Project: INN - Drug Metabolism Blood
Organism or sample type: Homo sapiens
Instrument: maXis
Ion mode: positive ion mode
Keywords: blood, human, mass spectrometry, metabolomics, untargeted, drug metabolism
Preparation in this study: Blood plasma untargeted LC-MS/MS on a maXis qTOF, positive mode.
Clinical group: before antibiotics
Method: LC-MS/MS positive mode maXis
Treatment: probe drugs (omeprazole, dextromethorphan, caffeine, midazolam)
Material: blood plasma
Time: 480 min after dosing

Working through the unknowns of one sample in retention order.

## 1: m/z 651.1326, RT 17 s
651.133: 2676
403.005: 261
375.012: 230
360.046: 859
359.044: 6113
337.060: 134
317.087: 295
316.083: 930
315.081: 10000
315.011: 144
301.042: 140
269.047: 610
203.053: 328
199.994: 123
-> Tentative formulas, best first: C30H28NaO15+, score 0.26.

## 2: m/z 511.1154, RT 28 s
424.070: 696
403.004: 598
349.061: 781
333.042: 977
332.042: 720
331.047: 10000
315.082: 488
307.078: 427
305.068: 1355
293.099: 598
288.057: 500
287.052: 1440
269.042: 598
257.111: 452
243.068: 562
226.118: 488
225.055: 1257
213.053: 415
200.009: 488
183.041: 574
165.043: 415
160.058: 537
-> Tentative formulas, best first: C20H23N4O10S+, score 0.15. Precursor loses C6H12O6 to 331.047.

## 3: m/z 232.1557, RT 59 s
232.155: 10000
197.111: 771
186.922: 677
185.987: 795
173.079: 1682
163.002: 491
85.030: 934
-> Ion formula probably C11H22NO4+.

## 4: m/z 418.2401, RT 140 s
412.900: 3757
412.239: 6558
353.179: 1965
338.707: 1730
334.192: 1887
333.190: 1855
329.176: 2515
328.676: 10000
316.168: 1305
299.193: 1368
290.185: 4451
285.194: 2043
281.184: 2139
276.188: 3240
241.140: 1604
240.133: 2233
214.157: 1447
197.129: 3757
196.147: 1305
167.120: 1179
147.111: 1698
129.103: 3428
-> Low-mass fragments fit 167.120 C9H15N2O+, 147.111 C6H15N2O2+.

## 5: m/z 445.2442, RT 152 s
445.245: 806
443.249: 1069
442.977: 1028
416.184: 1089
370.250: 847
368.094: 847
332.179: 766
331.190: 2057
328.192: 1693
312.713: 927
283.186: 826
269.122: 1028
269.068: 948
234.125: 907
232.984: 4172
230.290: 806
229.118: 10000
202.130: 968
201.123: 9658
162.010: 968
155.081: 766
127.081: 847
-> No annotation.

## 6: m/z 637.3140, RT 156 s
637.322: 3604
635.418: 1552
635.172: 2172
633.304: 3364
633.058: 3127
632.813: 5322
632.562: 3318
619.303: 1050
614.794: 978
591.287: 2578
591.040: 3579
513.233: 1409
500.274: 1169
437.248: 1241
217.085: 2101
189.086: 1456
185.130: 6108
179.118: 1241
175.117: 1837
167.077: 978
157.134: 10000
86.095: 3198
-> Precursor loses H2O to 619.303. Low-mass fragments fit 86.095 C5H12N+. Possible markers: 86.095 (leucine or isoleucine immonium).

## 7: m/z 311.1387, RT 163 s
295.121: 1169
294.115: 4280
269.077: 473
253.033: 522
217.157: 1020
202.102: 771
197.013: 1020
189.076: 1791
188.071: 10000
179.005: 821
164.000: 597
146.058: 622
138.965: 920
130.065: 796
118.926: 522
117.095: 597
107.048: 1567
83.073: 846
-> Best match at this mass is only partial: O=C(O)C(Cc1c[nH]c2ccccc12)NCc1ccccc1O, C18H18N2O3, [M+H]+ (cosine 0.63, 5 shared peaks). Tentative formulas, best first: C10H23N4O5S+, score 0.10.

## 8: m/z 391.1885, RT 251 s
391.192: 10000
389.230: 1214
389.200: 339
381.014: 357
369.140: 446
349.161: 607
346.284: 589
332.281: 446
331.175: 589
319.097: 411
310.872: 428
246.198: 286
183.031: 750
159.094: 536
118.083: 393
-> Ion formula probably C23H28NaO4+. Another ion of the same compound would help confirm this.

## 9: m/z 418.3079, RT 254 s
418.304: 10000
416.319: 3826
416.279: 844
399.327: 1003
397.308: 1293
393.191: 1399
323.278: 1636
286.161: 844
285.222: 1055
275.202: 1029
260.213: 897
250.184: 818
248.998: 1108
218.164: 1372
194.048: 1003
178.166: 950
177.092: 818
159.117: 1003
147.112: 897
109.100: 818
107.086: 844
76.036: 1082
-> Low-mass fragments fit 159.117 C12H15+, 107.086 C8H11+.

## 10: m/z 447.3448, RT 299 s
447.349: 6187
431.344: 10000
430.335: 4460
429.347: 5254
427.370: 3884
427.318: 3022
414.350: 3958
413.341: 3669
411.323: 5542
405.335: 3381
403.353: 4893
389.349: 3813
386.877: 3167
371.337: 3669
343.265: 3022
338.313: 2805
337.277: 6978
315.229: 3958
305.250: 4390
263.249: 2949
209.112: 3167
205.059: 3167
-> Ion formula probably C28H47O4+. A better scan would help confirm this. Some main peaks are unassigned, so the spectrum may be mixed.

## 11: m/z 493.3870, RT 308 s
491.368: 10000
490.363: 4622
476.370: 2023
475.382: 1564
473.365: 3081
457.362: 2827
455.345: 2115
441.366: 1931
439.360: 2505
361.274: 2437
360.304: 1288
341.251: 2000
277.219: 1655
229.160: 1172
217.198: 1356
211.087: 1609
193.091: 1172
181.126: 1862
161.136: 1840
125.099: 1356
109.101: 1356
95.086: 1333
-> Ion formula probably C30H53O5+. A better scan would help confirm this.

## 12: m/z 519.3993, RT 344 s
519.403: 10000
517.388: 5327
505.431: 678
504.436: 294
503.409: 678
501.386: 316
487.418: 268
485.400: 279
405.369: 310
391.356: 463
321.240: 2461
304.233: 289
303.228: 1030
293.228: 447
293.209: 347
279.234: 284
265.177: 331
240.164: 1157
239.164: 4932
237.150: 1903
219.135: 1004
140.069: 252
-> Tentative formulas, best first: C27H55N2O7+, score 0.26.

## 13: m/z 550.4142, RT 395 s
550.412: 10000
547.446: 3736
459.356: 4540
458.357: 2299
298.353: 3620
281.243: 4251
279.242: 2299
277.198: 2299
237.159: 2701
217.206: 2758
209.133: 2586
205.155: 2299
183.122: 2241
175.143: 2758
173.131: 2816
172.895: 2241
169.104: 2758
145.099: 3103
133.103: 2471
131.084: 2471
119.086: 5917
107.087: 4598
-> Ion formula probably C32H56NO6+.

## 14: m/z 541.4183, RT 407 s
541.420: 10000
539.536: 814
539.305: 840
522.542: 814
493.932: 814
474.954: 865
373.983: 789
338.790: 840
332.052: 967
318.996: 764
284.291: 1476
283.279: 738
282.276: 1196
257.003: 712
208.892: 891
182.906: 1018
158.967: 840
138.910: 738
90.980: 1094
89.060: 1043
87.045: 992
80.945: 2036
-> Low-mass fragments fit 89.060 C4H9O2+, 87.045 C4H7O2+. Possible markers: 89.060 (polyethylene glycol unit).
